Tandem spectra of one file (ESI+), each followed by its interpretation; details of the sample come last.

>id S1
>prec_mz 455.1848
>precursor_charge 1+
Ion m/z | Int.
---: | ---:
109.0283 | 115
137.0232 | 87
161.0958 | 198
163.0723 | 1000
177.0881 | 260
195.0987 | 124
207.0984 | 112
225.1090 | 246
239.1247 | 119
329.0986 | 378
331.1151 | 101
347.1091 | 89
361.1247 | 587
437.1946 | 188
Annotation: Fragments with one fitting formula: 109.0283 C6H5O2+. Observed at 246 s.

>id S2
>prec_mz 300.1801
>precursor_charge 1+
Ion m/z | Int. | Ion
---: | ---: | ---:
69.0699 | 384 | C5H9+
97.0647 | 147 | C6H9O+
141.0908 | 438 | C8H13O2+
142.0860 | 86 | C7H12NO2+
163.0724 | 1000 | 
165.0882 | 75 | 
165.1271 | 149 | C11H17O+
177.0881 | 147 | 
193.1221 | 312 | C12H17O2+
195.0988 | 104 | 
207.0985 | 75 | 
211.1323 | 94 | C12H19O3+
225.1090 | 134 | 
239.1244 | 83 | 
Annotation: Composition C15H26NO5+; not identified further. Observed at 220 s.

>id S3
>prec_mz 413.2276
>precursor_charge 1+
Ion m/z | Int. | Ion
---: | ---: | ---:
95.0854 | 1000 | C7H11+
114.0549 | 216 | C5H8NO2+
115.0865 | 168 | C5H11N2O+
123.0802 | 403 | C8H11O+
140.0704 | 226 | C7H10NO2+
141.0659 | 197 | C6H9N2O2+
141.0908 | 545 | C8H13O2+
142.0859 | 293 | C7H12NO2+
165.1272 | 373 | C11H17O+
193.1221 | 208 | C12H17O2+
254.1748 | 191 | C14H24NO3+
257.1128 | 169 | C11H17N2O5+
264.1592 | 207 | C15H22NO3+
324.1799 | 760 | C17H26NO5+
Annotation: Best ion formula, uncertain: C20H33N2O7+. This ion alone may not settle the call. Observed at 243 s.

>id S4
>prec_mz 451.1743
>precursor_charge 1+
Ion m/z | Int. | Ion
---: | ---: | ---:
81.0334 | 468 | C5H5O+
91.0541 | 154 | C7H7+
97.0283 | 171 | C5H5O2+
105.0697 | 162 | C8H9+
107.0490 | 509 | C7H7O+
107.0854 | 1000 | C8H11+
109.0647 | 146 | C7H9O+
131.0854 | 749 | C10H11+
135.0803 | 531 | C9H11O+
149.0959 | 962 | C10H13O+
177.0907 | 840 | C11H13O2+
275.0910 | 884 | C15H15O5+
433.2212 | 133 | 
451.1756 | 302 | precursor
Annotation: Best ion formula, uncertain: C26H27O7+. Observed at 248 s.

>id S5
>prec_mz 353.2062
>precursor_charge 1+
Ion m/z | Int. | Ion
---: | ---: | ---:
55.0545 | 202 | C4H7+
95.0854 | 443 | C7H11+
97.1010 | 480 | C7H13+
113.0708 | 198 | C5H9N2O+
123.0802 | 881 | C8H11O+
140.0704 | 312 | C7H10NO2+
141.0656 | 1000 | C6H9N2O2+
142.0859 | 159 | C7H12NO2+
165.1271 | 633 | C11H17O+
187.0710 | 293 | C7H11N2O4+
199.0962 | 224 | C10H15O4+
257.1125 | 219 | C11H17N2O5+
264.1590 | 343 | C15H22NO3+
323.0341 | 217 | 
Annotation: Best ion formula, uncertain: C18H29N2O5+. This scan alone may not settle the call. Observed at 234 s.

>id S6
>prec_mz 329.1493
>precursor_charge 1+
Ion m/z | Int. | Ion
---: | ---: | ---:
81.0698 | 45 | C6H9+
86.0963 | 65 | C5H12N+
107.0854 | 56 | C8H11+
109.1011 | 180 | C8H13+
132.0807 | 56 | C9H10N+
133.1011 | 42 | C10H13+
147.1167 | 48 | C11H15+
163.0725 | 56 | 
177.0882 | 57 | 
193.1196 | 50 | 
245.0918 | 1000 | C13H13N2O3+
246.0753 | 674 | C13H12NO4+
247.0789 | 54 | 
311.1979 | 56 | 
Annotation: C18H21N2O4+; most likely C18H20N2O4 as [M+H]+. No structure assigned. Observed at 274 s.

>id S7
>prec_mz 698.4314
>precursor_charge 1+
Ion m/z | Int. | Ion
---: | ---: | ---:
90.0549 | 50 | C3H8NO2+
97.1011 | 162 | C7H13+
125.0960 | 292 | C8H13O+
128.0705 | 66 | C6H10NO2+
169.1585 | 95 | C11H21O+
173.0557 | 49 | C6H9N2O4+
197.0920 | 51 | C9H13N2O3+
224.1643 | 115 | C13H22NO2+
252.1591 | 744 | C14H22NO3+
253.1625 | 65 | 
270.1696 | 126 | C14H24NO4+
323.1961 | 54 | C17H27N2O4+
341.2065 | 1000 | C17H29N2O5+
342.2098 | 114 | 
Annotation: C34H60N5O10+; most likely C17H28N2O5 as [2M+NH4]+. No structure assigned. This ion alone may not settle the call. Observed at 282 s.

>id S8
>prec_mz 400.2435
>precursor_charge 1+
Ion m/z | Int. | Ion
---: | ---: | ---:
59.0606 | 258 | C2H7N2+
71.0855 | 332 | C5H11+
86.0964 | 232 | C5H12N+
95.0855 | 254 | C7H11+
97.1011 | 508 | C7H13+
99.0804 | 515 | C6H11O+
107.0855 | 221 | C8H11+
125.0960 | 683 | C8H13O+
127.0388 | 292 | C6H7O3+
141.0908 | 266 | C8H13O2+
201.1637 | 469 | C15H21+
247.1670 | 238 | C14H21N3O+•
252.1592 | 1000 | C14H22NO3+
341.2064 | 485 | C17H29N2O5+
Annotation: Best ion formula, uncertain: C19H34N3O6+. Observed at 284 s.

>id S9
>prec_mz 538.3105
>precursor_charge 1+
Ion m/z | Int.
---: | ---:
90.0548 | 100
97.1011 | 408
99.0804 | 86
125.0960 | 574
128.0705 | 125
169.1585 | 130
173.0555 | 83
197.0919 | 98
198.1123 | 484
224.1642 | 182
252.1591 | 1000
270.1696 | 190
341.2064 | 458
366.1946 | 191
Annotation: Fragments with one fitting formula: 173.0555 C6H9N2O4+, 169.1585 C11H21O+, 128.0705 C6H10NO2+, 125.0960 C8H13O+, 99.0804 C6H11O+, 97.1011 C7H13+, 90.0548 C3H8NO2+. Tentative formulas, best first: C27H44N3O8+ (score 0.14, explains 95%). Observed at 284 s.

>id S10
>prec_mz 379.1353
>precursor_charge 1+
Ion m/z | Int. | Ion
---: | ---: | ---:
109.0283 | 351 | C6H5O2+
128.0316 | 201 | 
151.0725 | 721 | C7H12NaO2+
163.0724 | 1000 | C8H12NaO2+
165.0881 | 796 | C8H14NaO2+
169.0492 | 180 | C8H9O4+
177.0882 | 351 | C9H14NaO2+
195.0988 | 378 | C9H16NaO3+
211.0322 | 160 | 
287.0878 | 187 | C14H16NaO5+
292.1515 | 841 | 
317.0986 | 748 | C15H18NaO6+
349.1252 | 185 | C16H22NaO7+
361.1236 | 254 | 
Annotation: Best ion formula, uncertain: C17H24NaO8+. This ion alone may not settle the call. Observed at 245 s.

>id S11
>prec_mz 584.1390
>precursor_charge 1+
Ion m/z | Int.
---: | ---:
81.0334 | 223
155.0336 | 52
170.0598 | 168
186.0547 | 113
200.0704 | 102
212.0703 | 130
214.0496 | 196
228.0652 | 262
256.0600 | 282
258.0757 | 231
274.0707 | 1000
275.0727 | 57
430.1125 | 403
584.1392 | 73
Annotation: Tentative formulas, best first: C28H26NO13+ (score 0.83, explains 95%). If right, neutral C28H22O13, [M+NH4]+. Under C28H26NO13+: main product ions: 430.1125 C21H20NO9+, 274.0707 C14H12NO5+, 258.0757 C14H12NO4+, 256.0600 C14H10NO4+, 228.0652 C13H10NO3+, 214.0496 C12H8NO3+, 212.0703 C13H10NO2+, 200.0704 C12H10NO2+, 186.0547 C11H8NO2+, 170.0598 C11H8NO+, 155.0336 C7H7O4+, 81.0334 C5H5O+. Observed at 276 s.

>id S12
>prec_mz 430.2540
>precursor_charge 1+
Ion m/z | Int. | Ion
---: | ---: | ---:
95.0854 | 574 | C7H11+
123.0803 | 305 | C8H11O+
141.0908 | 340 | C8H13O2+
142.0858 | 186 | C7H12NO2+
165.1272 | 246 | C11H17O+
193.1221 | 156 | C12H17O2+
254.1746 | 144 | C14H24NO3+
257.1129 | 178 | C11H17N2O5+
264.1590 | 242 | C15H22NO3+
324.1799 | 1000 | C17H26NO5+
342.1902 | 158 | C17H28NO6+
367.1692 | 330 | 
368.1720 | 714 | 
413.2278 | 369 | C20H33N2O7+
Annotation: C20H36N3O7+; most likely C20H32N2O7 as [M+NH4]+. No structure assigned. Observed at 242 s.

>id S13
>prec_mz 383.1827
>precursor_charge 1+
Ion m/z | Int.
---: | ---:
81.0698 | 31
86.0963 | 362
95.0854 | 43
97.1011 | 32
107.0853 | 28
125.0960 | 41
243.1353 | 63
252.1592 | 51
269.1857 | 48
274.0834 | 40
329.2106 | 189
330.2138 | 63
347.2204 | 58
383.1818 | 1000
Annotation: Fragments with one fitting formula: 125.0960 C8H13O+, 107.0853 C8H11+, 97.1011 C7H13+, 95.0854 C7H11+, 86.0963 C5H12N+, 81.0698 C6H9+. Observed at 280 s.

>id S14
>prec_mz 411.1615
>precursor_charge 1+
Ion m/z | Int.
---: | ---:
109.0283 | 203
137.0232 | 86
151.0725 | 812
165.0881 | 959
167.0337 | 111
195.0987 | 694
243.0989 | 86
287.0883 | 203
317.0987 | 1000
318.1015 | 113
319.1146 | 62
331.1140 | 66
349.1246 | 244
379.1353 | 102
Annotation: Losses from the precursor: CH4O to 379.1353. Fragments with one fitting formula: 109.0283 C6H5O2+. Tentative formulas, best first: C18H28NaO9+ (score 0.21, explains 86%). Observed at 245 s.

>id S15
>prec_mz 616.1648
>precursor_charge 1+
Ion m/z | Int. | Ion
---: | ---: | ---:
81.0335 | 384 | C5H5O+
146.0600 | 201 | C9H8NO+
170.0598 | 220 | C11H8NO+
192.0654 | 428 | C10H10NO3+
200.0704 | 155 | C12H10NO2+
214.0497 | 240 | C12H8NO3+
228.0653 | 312 | C13H10NO3+
256.0601 | 361 | C14H10NO4+
258.0758 | 243 | C14H12NO4+
274.0708 | 1000 | C14H12NO5+
299.0885 | 278 | 
430.1127 | 360 | C21H20NO9+
462.1389 | 226 | C22H24NO10+
584.1388 | 257 | C28H26NO13+
Annotation: Best ion formula, uncertain: C29H30NO14+. Observed at 273 s.

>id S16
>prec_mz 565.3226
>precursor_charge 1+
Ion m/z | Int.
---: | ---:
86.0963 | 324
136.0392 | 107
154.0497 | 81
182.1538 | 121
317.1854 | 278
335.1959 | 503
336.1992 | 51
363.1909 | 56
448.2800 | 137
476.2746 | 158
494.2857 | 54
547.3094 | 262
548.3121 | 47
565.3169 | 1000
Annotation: Tentative formulas, best first: C28H45N4O8+ (score 0.82, explains 88%). If right, neutral C28H44N4O8, [M+H]+. Under C28H45N4O8+: peaks explained: 494.2857 C25H40N3O7+, 476.2746 C25H38N3O6+, 448.2800 C24H38N3O5+, 363.1909 C19H27N2O5+, 335.1959 C18H27N2O4+, 317.1854 C18H25N2O3+, 182.1538 C11H20NO+, 154.0497 C7H8NO3+, 136.0392 C7H6NO2+, 86.0963 C5H12N+. Observed at 273 s.

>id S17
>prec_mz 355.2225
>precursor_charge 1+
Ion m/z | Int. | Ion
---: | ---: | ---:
90.0548 | 135 | C3H8NO2+
97.1011 | 352 | C7H13+
125.0959 | 582 | C8H13O+
141.0656 | 223 | C6H9N2O2+
142.0861 | 295 | C7H12NO2+
151.1479 | 125 | C11H19+
167.1428 | 181 | C11H19O+
169.1585 | 491 | C11H21O+
186.0759 | 224 | C8H12NO4+
187.0709 | 364 | C7H11N2O4+
266.1747 | 1000 | C15H24NO3+
267.1780 | 105 | 
284.1853 | 211 | C15H26NO4+
355.2220 | 565 | precursor
Annotation: Best ion formula, uncertain: C18H31N2O5+. This scan alone may not settle the call. Observed at 265 s.
Candidates for C18H30N2O5 [M+H]+, with the chance of each: CCC(C)C1OC(=O)C(C)NC(=O)CN(C)C(=O)C(C)(C)C(=O)C1C (0.11); other (0.89)

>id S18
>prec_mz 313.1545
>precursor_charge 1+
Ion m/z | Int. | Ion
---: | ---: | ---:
81.0334 | 35 | C5H5O+
81.0698 | 27 | C6H9+
95.0854 | 26 | C7H11+
96.0443 | 33 | C5H6NO+
138.0911 | 65 | C8H12NO+
151.0725 | 37 | 
174.0548 | 19 | C10H8NO2+
176.0704 | 250 | C10H10NO2+
249.1638 | 24 | 
270.0389 | 24 | 
270.1485 | 179 | C17H20NO2+
277.1581 | 19 | 
277.2166 | 20 | 
313.1540 | 1000 | precursor
Annotation: C18H21N2O3+; most likely C18H20N2O3 as [M+H]+. No structure assigned. Observed at 265 s.

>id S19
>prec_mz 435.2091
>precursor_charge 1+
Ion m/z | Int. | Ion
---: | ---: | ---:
95.0854 | 16 | 
163.0839 | 22 | 
198.1123 | 43 | C10H16NO3+
249.1457 | 159 | C13H22NaO3+
288.1566 | 61 | C15H23NNaO3+
289.1587 | 15 | 
309.1413 | 29 | C13H22N2NaO5+
346.1617 | 71 | C17H25NNaO5+
364.1720 | 54 | C17H27NNaO6+
375.1882 | 67 | C18H28N2NaO5+
393.1989 | 665 | C18H30N2NaO6+
394.2019 | 250 | 
395.2043 | 23 | 
435.2087 | 1000 | precursor
Annotation: C20H32N2NaO7+; most likely C20H32N2O7 as [M+Na]+. No structure assigned. This ion alone may not settle the call. Observed at 242 s.

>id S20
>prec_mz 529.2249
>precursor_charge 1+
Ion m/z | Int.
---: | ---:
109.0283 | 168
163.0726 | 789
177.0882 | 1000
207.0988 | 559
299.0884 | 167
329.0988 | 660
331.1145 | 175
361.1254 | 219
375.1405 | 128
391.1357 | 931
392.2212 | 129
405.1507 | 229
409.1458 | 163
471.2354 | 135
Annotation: Fragments with one fitting formula: 109.0283 C6H5O2+. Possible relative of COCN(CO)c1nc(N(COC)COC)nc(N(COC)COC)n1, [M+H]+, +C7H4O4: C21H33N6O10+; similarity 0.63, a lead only. Observed at 282 s.

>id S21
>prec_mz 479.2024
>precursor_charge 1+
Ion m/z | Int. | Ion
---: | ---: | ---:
81.0334 | 68 | C5H5O+
85.0647 | 62 | C5H9O+
113.0596 | 46 | C6H9O2+
283.1692 | 41 | C19H23O2+
295.2045 | 32 | 
299.0884 | 1000 | C15H16NaO5+
300.0918 | 89 | 
301.1790 | 32 | 
313.2148 | 33 | 
407.2574 | 33 | 
425.2671 | 62 | 
443.2779 | 216 | 
461.2892 | 143 | 
479.2035 | 616 | precursor
Annotation: C26H32NaO7+; most likely C26H32O7 as [M+Na]+. No structure assigned. Observed at 252 s.

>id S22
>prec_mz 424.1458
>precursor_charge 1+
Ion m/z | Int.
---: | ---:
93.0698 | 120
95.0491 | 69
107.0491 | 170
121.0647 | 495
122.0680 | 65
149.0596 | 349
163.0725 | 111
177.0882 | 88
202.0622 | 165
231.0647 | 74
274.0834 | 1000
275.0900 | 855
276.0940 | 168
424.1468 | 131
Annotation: Fragments with one fitting formula: 121.0647 C8H9O+, 107.0491 C7H7O+, 95.0491 C6H7O+, 93.0698 C7H9+. Observed at 273 s.

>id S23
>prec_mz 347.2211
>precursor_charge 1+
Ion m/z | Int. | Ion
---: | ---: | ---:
163.0724 | 353 | 
175.1114 | 190 | C12H15O+
209.1322 | 253 | 
211.1477 | 248 | C16H19+
213.1270 | 222 | C15H17O+
239.1427 | 503 | 
241.1219 | 555 | 
255.1375 | 385 | 
265.1946 | 266 | C20H25+
283.2053 | 226 | C20H27O+
293.1892 | 555 | C21H25O+
311.1998 | 797 | C21H27O2+
329.2103 | 448 | C21H29O3+
347.2208 | 1000 | precursor
Annotation: C21H31O4+; most likely C21H30O4 as [M+H]+. No structure assigned. Observed at 271 s.

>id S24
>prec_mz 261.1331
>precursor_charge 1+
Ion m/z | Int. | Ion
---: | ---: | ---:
69.0335 | 150 | C4H5O+
71.0855 | 550 | C5H11+
81.0699 | 89 | C6H9+
85.0283 | 110 | C4H5O2+
99.0804 | 1000 | C6H11O+
127.0388 | 188 | C6H7O3+
173.0959 | 311 | 
177.0907 | 186 | C11H13O2+
205.0856 | 162 | 
215.1430 | 147 | 
216.0176 | 130 | 
217.0854 | 147 | 
243.0651 | 109 | 
243.1381 | 280 | 
Annotation: Best ion formula, uncertain: C12H21O6+. Observed at 259 s.

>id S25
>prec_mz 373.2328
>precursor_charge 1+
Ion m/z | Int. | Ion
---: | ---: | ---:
72.0807 | 109 | C4H10N+
95.0854 | 174 | C7H11+
97.1010 | 235 | C7H13+
99.0803 | 478 | C6H11O+
100.0755 | 189 | C5H10NO+
109.1010 | 93 | C8H13+
111.1166 | 86 | C8H15+
125.0959 | 466 | C8H13O+
128.0703 | 214 | C6H10NO2+
151.1478 | 902 | C11H19+
158.1172 | 88 | C8H16NO2+
169.1584 | 605 | C11H21O+
226.1797 | 1000 | C13H24NO2+
227.1830 | 82 | 
Annotation: Best ion formula, uncertain: C18H33N2O6+. This ion alone may not settle the call. Observed at 230 s.

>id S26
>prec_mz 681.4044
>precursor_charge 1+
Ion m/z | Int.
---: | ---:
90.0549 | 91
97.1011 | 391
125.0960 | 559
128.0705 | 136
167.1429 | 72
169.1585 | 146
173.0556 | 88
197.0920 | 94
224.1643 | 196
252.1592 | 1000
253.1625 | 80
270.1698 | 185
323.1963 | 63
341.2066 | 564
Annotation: The ion at 341.2066 would be the monomer if this is a proton-bound dimer. Fragments with one fitting formula: 173.0556 C6H9N2O4+, 169.1585 C11H21O+, 167.1429 C11H19O+, 128.0705 C6H10NO2+, 125.0960 C8H13O+, 97.1011 C7H13+, 90.0549 C3H8NO2+. Observed at 283 s.

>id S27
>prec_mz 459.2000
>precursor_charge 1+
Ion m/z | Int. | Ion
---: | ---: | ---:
93.0698 | 233 | C7H9+
95.0854 | 213 | C7H11+
209.0442 | 1000 | C10H9O5+
217.0492 | 315 | C12H9O4+
219.0285 | 598 | C11H7O5+
245.0443 | 169 | C13H9O5+
289.0699 | 229 | C15H13O6+
291.1017 | 195 | 
317.1181 | 249 | 
335.1271 | 219 | 
379.1530 | 240 | C23H23O5+
423.1788 | 268 | C25H27O6+
423.2509 | 231 | 
441.2596 | 207 | 
Annotation: Best ion formula, uncertain: C25H31O8+. This ion alone may not settle the call. Observed at 279 s.

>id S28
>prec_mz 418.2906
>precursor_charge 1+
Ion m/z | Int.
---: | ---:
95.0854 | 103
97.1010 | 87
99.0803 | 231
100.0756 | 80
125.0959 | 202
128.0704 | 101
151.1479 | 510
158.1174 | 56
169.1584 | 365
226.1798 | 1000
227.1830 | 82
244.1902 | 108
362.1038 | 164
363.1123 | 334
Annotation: Fragments with one fitting formula: 169.1584 C11H21O+, 158.1174 C8H16NO2+, 151.1479 C11H19+, 128.0704 C6H10NO2+, 125.0959 C8H13O+, 100.0756 C5H10NO+, 99.0803 C6H11O+, 97.1010 C7H13+, 95.0854 C7H11+. Tentative formulas, best first: C20H40N3O6+ (score 0.26, explains 81%). Observed at 232 s.

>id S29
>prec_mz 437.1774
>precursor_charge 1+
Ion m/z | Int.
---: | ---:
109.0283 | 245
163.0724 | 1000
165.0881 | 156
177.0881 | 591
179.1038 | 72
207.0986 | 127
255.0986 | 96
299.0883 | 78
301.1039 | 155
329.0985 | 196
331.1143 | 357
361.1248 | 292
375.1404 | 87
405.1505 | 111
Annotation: Losses from the precursor: CH4O to 405.1505. Fragments with one fitting formula: 109.0283 C6H5O2+. Tentative formulas, best first: C20H30NaO9+ (score 0.26, explains 85%). Observed at 270 s.

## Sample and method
Sample origin: Alternaria
Acquired on: Q Exactive
Sample: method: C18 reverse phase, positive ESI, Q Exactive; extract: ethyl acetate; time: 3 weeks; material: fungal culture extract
Dataset: Chemical and Genetic Fungal Diversity
